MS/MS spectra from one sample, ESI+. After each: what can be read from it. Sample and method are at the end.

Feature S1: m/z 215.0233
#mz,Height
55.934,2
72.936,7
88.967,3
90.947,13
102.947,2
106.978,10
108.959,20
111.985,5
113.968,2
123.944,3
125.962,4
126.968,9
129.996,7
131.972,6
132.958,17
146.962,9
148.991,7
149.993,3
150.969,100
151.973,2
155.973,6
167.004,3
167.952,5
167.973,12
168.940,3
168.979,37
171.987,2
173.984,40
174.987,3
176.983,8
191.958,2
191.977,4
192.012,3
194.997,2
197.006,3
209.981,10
Reads as inorganic or metal-containing ion. Elutes at 0.3 min.

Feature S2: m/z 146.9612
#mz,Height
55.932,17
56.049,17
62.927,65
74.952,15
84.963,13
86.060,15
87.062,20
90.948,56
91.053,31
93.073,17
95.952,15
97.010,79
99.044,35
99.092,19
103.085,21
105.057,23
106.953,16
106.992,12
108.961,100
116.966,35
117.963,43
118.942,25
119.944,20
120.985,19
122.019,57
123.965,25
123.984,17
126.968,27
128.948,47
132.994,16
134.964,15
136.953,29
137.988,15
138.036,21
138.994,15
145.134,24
Ion formula probably C2H5Cl2O3+. Another ion of the same compound would help confirm this. Much of the strong signal is not assigned to this ion. Elutes at 0.4 min.

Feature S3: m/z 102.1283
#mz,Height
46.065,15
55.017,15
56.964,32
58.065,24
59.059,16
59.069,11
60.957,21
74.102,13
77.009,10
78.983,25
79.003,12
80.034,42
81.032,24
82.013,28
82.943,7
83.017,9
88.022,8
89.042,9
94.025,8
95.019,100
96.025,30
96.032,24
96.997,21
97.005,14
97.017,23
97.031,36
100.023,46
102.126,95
Precursor loses C4H8 to 46.065. By mass alone: 58.065 C3H8N+, 46.065 C2H8N+. Elutes at 0.6 min.

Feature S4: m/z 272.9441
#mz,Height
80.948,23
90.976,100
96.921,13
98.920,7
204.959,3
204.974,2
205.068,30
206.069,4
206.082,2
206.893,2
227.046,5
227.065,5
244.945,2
Reads as inorganic or metal-containing ion. Elutes at 0.7 min.

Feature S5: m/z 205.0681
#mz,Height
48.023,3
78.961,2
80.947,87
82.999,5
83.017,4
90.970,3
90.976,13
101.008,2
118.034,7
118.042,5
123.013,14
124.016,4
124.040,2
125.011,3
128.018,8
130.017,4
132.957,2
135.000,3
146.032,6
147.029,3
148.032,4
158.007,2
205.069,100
Ion formula probably C6H14NaO6+. A better scan would help confirm this. Much of the strong signal is not assigned to this ion. Elutes at 0.7 min.

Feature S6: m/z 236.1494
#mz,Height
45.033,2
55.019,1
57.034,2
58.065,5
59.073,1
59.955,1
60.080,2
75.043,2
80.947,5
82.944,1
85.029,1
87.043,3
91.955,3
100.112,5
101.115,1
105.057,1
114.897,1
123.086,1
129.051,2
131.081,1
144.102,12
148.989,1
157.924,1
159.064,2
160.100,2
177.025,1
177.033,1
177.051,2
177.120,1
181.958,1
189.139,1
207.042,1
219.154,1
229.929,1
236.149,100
Ion formula C10H22NO5+; adduct and structure open. A better scan would help confirm this. Elutes at 0.8 min.
Candidates for C10H22NO5 [M]+, with the chance of each: COC1OC(C[N+](C)(C)C)C(O)C(O)C1O 14%; COC1OC(CO)C(O)C(O)C1[N+](C)(C)C 11%; C[N+](C)(C)CC(O)CC(=O)OCC(O)CO (in silico) 4%; none of these 71%

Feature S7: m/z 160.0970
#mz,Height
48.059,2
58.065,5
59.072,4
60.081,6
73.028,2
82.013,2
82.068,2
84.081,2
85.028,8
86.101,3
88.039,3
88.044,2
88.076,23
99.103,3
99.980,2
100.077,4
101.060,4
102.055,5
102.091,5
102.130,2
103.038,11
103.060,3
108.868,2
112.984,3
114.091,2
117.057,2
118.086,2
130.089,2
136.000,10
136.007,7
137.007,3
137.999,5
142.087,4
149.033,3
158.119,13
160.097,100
Ion C7H14NO3+, likely [M+H]+ of C7H13NO3; structure open. Elutes at 0.8 min.
Candidates, with the chance of each: 3-Dehydrocarnitine, C[N+](C)(C)CC(=O)CC(=O)[O-] as [M+H]+ 7%; 4-methyl-1,4-oxazepane-6-carboxylic acid, CN1CCOCC(C(=O)O)C1 as [M+H]+ 4%; 4-hydroxy-1,1-dimethyl-3-pyrrolidin-1-iumcarboxylic acid, C[N+]1(C)CC(O)C(C(=O)O)C1 as [M]+ 4%; Betonicine, C[N+]1(C)CC(O)CC1C(=O)O as [M]+ 4%; none of these 81%

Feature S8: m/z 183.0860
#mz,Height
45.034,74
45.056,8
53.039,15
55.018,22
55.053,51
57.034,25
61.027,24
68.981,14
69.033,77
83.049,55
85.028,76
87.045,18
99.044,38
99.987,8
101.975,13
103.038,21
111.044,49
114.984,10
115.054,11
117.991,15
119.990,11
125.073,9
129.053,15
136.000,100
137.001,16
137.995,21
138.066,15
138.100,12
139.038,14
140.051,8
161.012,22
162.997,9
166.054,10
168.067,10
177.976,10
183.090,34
Ion C6H15O6+, likely [M+H]+ of C6H14O6; structure open. Elutes at 0.8 min.
Candidates for C6H14O6 [M+H]+, with the chance of each: Mannitol, OCC(O)C(O)C(O)C(O)CO 22%; 3-[(1S)-1,2-dihydroxyethoxy]butane-1,2,4-triol, OCC(O)OC(CO)C(O)CO 4%; none of these 74%

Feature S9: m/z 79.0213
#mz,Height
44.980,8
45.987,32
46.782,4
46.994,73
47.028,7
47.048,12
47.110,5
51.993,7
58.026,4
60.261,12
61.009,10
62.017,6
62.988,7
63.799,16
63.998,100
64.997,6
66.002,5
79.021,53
Ion formula C2H7OS+; adduct and structure open. Likely class: Sulfoxides. Elutes at 0.8 min.

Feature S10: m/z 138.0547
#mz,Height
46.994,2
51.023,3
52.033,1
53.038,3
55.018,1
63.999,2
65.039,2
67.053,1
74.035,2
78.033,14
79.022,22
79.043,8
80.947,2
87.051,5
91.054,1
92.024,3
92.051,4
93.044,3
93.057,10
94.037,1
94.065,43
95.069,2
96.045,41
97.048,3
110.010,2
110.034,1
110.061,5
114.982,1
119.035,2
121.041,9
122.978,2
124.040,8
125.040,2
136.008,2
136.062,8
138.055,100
Ion formula C7H8NO2+; adduct and structure open. A better scan would help confirm this. Elutes at 0.9 min.

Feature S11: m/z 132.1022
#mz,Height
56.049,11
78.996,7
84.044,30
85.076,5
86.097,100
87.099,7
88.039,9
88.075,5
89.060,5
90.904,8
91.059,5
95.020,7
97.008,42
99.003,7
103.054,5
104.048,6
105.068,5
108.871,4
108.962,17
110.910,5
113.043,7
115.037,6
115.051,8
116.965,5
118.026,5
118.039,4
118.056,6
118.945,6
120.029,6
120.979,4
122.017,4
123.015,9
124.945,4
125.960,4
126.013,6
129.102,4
Ion C6H14NO2+, likely [M+H]+ of C6H13NO2; structure open. Elutes at 1.0 min.
Candidates for C6H13NO2 [M+H]+, with the chance of each: Isoleucine, CCC(C)C(N)C(=O)O 7%; Leucine, CC(C)CC(N)C(=O)O 5%; none of these 88%

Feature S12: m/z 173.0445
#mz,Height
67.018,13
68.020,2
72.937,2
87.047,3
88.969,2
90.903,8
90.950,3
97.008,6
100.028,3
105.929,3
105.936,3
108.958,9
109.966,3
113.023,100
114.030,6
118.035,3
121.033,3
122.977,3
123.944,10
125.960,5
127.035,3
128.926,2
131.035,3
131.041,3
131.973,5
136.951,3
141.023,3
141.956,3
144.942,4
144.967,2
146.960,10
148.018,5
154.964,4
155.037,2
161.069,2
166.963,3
Ion C7H9O5+, likely [M+H]+ of C7H8O5; structure open. A better scan would help confirm this. Elutes at 1.0 min.
Candidates for C7H8O5 [M+H]+, with the chance of each: 2-[(2S)-3-methoxy-5-oxo-2H-furan-2-yl]acetic acid, COC1=CC(=O)OC1CC(=O)O 19%; COC(=O)C1(O)OC(=O)C=C1C (in silico) 3%; none of these 78%

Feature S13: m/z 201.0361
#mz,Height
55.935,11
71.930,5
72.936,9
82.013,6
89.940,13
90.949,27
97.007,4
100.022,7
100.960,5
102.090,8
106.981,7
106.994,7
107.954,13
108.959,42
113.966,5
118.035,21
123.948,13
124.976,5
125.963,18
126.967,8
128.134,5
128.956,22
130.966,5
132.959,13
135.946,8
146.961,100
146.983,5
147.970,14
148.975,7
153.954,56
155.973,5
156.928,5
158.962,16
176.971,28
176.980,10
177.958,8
Reads as inorganic or metal-containing ion. Elutes at 1.1 min.

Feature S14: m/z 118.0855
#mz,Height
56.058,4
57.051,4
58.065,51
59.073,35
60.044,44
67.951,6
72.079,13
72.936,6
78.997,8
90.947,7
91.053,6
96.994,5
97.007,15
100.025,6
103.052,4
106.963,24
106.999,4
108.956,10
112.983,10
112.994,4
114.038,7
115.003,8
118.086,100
Ion formula probably C5H12NO2+. Elutes at 1.1 min.

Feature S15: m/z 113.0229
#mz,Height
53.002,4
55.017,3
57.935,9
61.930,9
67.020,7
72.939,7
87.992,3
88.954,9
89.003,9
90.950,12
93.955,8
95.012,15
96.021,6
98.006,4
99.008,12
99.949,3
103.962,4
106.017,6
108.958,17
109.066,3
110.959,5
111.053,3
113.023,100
Ion C5H5O3+, likely [M+H]+ of C5H4O3; structure open. Elutes at 1.2 min.

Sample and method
Organism or sample type: Dictyotales
Acquired on: UHPLC-ESI-MS qTof
Preparation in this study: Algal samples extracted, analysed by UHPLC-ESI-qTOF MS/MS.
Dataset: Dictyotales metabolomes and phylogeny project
